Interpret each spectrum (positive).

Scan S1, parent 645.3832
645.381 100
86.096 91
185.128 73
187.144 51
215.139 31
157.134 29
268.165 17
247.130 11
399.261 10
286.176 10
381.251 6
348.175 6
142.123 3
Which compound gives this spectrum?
Fragments with one fitting formula: 157.134 C8H17N2O+, 86.096 C5H12N+. Possible markers: 86.096 (leucine or isoleucine immonium). Retention 6.5 min.

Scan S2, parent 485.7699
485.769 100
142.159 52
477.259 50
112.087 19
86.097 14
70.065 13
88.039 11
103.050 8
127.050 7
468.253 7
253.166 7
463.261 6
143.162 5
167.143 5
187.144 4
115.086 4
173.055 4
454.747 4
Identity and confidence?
Fragments with one fitting formula: 173.055 C6H9N2O4+, 167.143 C11H19O+, 142.159 C9H20N+, 127.050 C5H7N2O2+, 115.086 C5H11N2O+, 112.087 C5H10N3+, 103.050 C3H7N2O2+, 88.039 C3H6NO2+, 86.097 C5H12N+, 70.065 C4H8N+. Possible markers: 86.097 (leucine or isoleucine immonium), 70.065 (proline immonium). Retention 6.5 min.

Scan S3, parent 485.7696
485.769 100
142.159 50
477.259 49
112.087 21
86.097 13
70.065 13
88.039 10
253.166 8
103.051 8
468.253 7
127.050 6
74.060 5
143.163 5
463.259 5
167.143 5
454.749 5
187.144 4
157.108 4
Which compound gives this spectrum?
Fragments with one fitting formula: 167.143 C11H19O+, 157.108 C6H13N4O+, 142.159 C9H20N+, 127.050 C5H7N2O2+, 112.087 C5H10N3+, 103.051 C3H7N2O2+, 88.039 C3H6NO2+, 86.097 C5H12N+, 74.060 C3H8NO+, 70.065 C4H8N+. Possible markers: 86.097 (leucine or isoleucine immonium), 70.065 (proline immonium). Retention 6.7 min.

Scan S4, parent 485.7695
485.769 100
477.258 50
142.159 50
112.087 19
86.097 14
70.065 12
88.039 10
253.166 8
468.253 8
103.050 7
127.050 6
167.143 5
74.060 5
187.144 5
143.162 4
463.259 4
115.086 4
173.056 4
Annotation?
Fragments with one fitting formula: 173.056 C6H9N2O4+, 167.143 C11H19O+, 142.159 C9H20N+, 127.050 C5H7N2O2+, 115.086 C5H11N2O+, 112.087 C5H10N3+, 103.050 C3H7N2O2+, 88.039 C3H6NO2+, 86.097 C5H12N+, 74.060 C3H8NO+, 70.065 C4H8N+. Possible markers: 86.097 (leucine or isoleucine immonium), 70.065 (proline immonium). Retention 6.7 min.

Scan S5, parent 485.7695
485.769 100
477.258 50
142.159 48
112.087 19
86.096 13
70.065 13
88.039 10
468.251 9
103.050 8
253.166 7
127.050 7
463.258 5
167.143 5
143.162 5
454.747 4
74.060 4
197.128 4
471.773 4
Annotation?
Fragments with one fitting formula: 167.143 C11H19O+, 142.159 C9H20N+, 127.050 C5H7N2O2+, 112.087 C5H10N3+, 103.050 C3H7N2O2+, 88.039 C3H6NO2+, 86.096 C5H12N+, 74.060 C3H8NO+, 70.065 C4H8N+. Possible markers: 86.096 (leucine or isoleucine immonium), 70.065 (proline immonium). Retention 6.8 min.

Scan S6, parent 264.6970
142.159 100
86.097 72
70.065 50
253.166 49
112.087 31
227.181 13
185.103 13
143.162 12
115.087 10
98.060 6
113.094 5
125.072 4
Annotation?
Not annotated. Retention 6.9 min.

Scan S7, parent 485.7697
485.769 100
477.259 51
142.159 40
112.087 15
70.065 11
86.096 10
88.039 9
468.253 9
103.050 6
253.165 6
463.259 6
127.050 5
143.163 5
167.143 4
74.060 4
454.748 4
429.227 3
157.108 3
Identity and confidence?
Fragments with one fitting formula: 167.143 C11H19O+, 157.108 C6H13N4O+, 142.159 C9H20N+, 127.050 C5H7N2O2+, 112.087 C5H10N3+, 103.050 C3H7N2O2+, 88.039 C3H6NO2+, 86.096 C5H12N+, 74.060 C3H8NO+, 70.065 C4H8N+. Possible markers: 86.096 (leucine or isoleucine immonium), 70.065 (proline immonium). Retention 7.0 min.

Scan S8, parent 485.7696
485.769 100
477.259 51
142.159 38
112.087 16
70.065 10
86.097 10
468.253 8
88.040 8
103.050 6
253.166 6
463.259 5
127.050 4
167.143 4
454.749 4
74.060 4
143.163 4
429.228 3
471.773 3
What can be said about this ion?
Fragments with one fitting formula: 167.143 C11H19O+, 142.159 C9H20N+, 127.050 C5H7N2O2+, 112.087 C5H10N3+, 103.050 C3H7N2O2+, 88.040 C3H6NO2+, 86.097 C5H12N+, 74.060 C3H8NO+, 70.065 C4H8N+. Possible markers: 86.097 (leucine or isoleucine immonium), 70.065 (proline immonium). Retention 7.0 min.

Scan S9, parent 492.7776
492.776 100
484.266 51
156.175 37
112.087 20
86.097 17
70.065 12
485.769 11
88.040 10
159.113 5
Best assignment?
Fragments with one fitting formula: 159.113 C7H15N2O2+, 156.175 C10H22N+, 112.087 C5H10N3+, 88.040 C3H6NO2+, 86.097 C5H12N+, 70.065 C4H8N+. Possible markers: 86.097 (leucine or isoleucine immonium), 70.065 (proline immonium). Retention 7.0 min.

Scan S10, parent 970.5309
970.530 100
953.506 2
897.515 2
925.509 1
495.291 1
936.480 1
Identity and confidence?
Mass differences fit NH3 to 953.506, CH3NO to 925.509. Retention 7.2 min.

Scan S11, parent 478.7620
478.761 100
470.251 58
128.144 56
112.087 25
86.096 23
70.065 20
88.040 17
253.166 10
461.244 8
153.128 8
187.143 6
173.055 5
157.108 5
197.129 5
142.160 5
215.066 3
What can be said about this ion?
Fragments with one fitting formula: 173.055 C6H9N2O4+, 157.108 C6H13N4O+, 153.128 C10H17O+, 128.144 C8H18N+, 112.087 C5H10N3+, 86.096 C5H12N+, 70.065 C4H8N+. Possible markers: 86.096 (leucine or isoleucine immonium), 70.065 (proline immonium). Retention 7.2 min.

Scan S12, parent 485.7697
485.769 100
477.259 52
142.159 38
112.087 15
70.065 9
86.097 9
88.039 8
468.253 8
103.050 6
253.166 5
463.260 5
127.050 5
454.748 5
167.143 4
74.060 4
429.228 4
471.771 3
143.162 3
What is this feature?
Fragments with one fitting formula: 142.159 C9H20N+, 127.050 C5H7N2O2+, 112.087 C5H10N3+, 103.050 C3H7N2O2+, 88.039 C3H6NO2+, 86.097 C5H12N+, 74.060 C3H8NO+, 70.065 C4H8N+. Possible markers: 86.097 (leucine or isoleucine immonium), 70.065 (proline immonium). Retention 7.2 min.

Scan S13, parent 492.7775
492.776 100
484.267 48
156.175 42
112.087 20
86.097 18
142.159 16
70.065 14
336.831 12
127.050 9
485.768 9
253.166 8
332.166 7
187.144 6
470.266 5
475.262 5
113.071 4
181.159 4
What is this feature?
Fragments with one fitting formula: 156.175 C10H22N+, 142.159 C9H20N+, 127.050 C5H7N2O2+, 113.071 C5H9N2O+, 112.087 C5H10N3+, 86.097 C5H12N+, 70.065 C4H8N+. Possible markers: 86.097 (leucine or isoleucine immonium), 70.065 (proline immonium). Retention 7.2 min.

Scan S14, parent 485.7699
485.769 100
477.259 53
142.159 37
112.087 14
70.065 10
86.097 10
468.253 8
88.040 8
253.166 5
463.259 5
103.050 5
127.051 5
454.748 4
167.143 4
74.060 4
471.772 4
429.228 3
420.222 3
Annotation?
Fragments with one fitting formula: 167.143 C11H19O+, 142.159 C9H20N+, 127.051 C5H7N2O2+, 112.087 C5H10N3+, 103.050 C3H7N2O2+, 88.040 C3H6NO2+, 86.097 C5H12N+, 74.060 C3H8NO+, 70.065 C4H8N+. Possible markers: 86.097 (leucine or isoleucine immonium), 70.065 (proline immonium). Retention 7.3 min.

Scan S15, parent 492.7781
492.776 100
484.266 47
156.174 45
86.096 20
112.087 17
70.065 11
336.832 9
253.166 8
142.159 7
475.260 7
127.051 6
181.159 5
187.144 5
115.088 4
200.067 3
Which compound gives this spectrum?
Fragments with one fitting formula: 156.174 C10H22N+, 142.159 C9H20N+, 127.051 C5H7N2O2+, 112.087 C5H10N3+, 86.096 C5H12N+, 70.065 C4H8N+. Possible markers: 86.096 (leucine or isoleucine immonium), 70.065 (proline immonium). Retention 7.3 min.

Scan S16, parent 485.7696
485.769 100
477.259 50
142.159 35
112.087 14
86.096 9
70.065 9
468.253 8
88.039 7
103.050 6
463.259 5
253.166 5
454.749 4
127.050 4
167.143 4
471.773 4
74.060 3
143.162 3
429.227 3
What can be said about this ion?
Fragments with one fitting formula: 167.143 C11H19O+, 142.159 C9H20N+, 127.050 C5H7N2O2+, 112.087 C5H10N3+, 103.050 C3H7N2O2+, 88.039 C3H6NO2+, 86.096 C5H12N+, 74.060 C3H8NO+, 70.065 C4H8N+. Possible markers: 86.096 (leucine or isoleucine immonium), 70.065 (proline immonium). Retention 7.3 min.

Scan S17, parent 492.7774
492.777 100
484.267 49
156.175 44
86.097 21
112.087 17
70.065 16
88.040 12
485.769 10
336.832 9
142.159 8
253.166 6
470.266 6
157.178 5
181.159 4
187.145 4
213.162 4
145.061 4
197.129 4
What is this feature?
Fragments with one fitting formula: 156.175 C10H22N+, 145.061 C5H9N2O3+, 142.159 C9H20N+, 112.087 C5H10N3+, 86.097 C5H12N+, 70.065 C4H8N+. Possible markers: 86.097 (leucine or isoleucine immonium), 70.065 (proline immonium). Retention 7.3 min.

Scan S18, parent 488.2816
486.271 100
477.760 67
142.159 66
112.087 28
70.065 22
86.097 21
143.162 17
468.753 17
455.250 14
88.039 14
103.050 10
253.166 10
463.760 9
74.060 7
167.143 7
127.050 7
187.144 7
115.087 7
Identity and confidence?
Fragments with one fitting formula: 167.143 C11H19O+, 142.159 C9H20N+, 127.050 C5H7N2O2+, 115.087 C5H11N2O+, 112.087 C5H10N3+, 103.050 C3H7N2O2+, 88.039 C3H6NO2+, 86.097 C5H12N+, 74.060 C3H8NO+, 70.065 C4H8N+. Possible markers: 86.097 (leucine or isoleucine immonium), 70.065 (proline immonium). Retention 7.3 min.

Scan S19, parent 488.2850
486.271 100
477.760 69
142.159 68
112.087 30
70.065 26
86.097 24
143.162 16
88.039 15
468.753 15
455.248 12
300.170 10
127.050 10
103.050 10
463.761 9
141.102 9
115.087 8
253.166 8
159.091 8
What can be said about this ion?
Fragments with one fitting formula: 159.091 C10H11N2+, 142.159 C9H20N+, 141.102 C7H13N2O+, 127.050 C5H7N2O2+, 115.087 C5H11N2O+, 112.087 C5H10N3+, 103.050 C3H7N2O2+, 88.039 C3H6NO2+, 86.097 C5H12N+, 70.065 C4H8N+. Possible markers: 86.097 (leucine or isoleucine immonium), 70.065 (proline immonium). Retention 7.4 min.

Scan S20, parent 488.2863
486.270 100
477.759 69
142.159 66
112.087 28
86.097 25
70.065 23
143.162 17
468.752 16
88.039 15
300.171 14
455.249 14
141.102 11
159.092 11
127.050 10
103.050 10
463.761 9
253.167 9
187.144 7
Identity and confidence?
Fragments with one fitting formula: 159.092 C10H11N2+, 142.159 C9H20N+, 141.102 C7H13N2O+, 127.050 C5H7N2O2+, 112.087 C5H10N3+, 103.050 C3H7N2O2+, 88.039 C3H6NO2+, 86.097 C5H12N+, 70.065 C4H8N+. Possible markers: 86.097 (leucine or isoleucine immonium), 70.065 (proline immonium). Retention 7.4 min.

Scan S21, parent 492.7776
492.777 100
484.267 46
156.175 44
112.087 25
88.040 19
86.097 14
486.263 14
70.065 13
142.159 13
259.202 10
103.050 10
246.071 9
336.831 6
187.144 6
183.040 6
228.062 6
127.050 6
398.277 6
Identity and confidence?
Fragments with one fitting formula: 156.175 C10H22N+, 142.159 C9H20N+, 127.050 C5H7N2O2+, 112.087 C5H10N3+, 103.050 C3H7N2O2+, 88.040 C3H6NO2+, 86.097 C5H12N+, 70.065 C4H8N+. Possible markers: 86.097 (leucine or isoleucine immonium), 70.065 (proline immonium). Retention 7.5 min.

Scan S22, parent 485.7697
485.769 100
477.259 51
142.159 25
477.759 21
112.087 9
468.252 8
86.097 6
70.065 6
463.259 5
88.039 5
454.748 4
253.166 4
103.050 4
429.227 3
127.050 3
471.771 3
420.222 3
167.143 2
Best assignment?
Fragments with one fitting formula: 142.159 C9H20N+, 127.050 C5H7N2O2+, 112.087 C5H10N3+, 103.050 C3H7N2O2+, 88.039 C3H6NO2+, 86.097 C5H12N+, 70.065 C4H8N+. Retention 7.5 min.

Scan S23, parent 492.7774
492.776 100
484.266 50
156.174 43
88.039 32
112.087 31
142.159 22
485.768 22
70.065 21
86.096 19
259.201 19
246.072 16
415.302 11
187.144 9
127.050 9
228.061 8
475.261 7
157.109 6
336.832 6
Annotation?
Fragments with one fitting formula: 156.174 C10H22N+, 142.159 C9H20N+, 127.050 C5H7N2O2+, 112.087 C5H10N3+, 88.039 C3H6NO2+, 86.096 C5H12N+, 70.065 C4H8N+. Possible markers: 86.096 (leucine or isoleucine immonium), 70.065 (proline immonium). Retention 7.5 min.

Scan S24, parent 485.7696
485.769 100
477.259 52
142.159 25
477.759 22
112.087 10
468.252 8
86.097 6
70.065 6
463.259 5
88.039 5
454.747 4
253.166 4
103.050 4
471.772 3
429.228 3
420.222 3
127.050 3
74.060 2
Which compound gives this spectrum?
Fragments with one fitting formula: 142.159 C9H20N+, 127.050 C5H7N2O2+, 112.087 C5H10N3+, 103.050 C3H7N2O2+, 88.039 C3H6NO2+, 86.097 C5H12N+, 70.065 C4H8N+. Retention 7.5 min.

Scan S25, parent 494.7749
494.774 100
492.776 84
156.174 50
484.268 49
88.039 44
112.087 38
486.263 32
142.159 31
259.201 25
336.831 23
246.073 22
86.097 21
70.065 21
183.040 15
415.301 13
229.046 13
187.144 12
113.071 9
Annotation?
Fragments with one fitting formula: 156.174 C10H22N+, 142.159 C9H20N+, 113.071 C5H9N2O+, 112.087 C5H10N3+, 88.039 C3H6NO2+, 86.097 C5H12N+, 70.065 C4H8N+. Possible markers: 86.097 (leucine or isoleucine immonium), 70.065 (proline immonium). Retention 7.5 min.

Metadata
Species: Pseudoalteromonas
MS platform: impact II
This injection: strain: DL2-2.2; medium: agar; extract: Lyophilized
Title: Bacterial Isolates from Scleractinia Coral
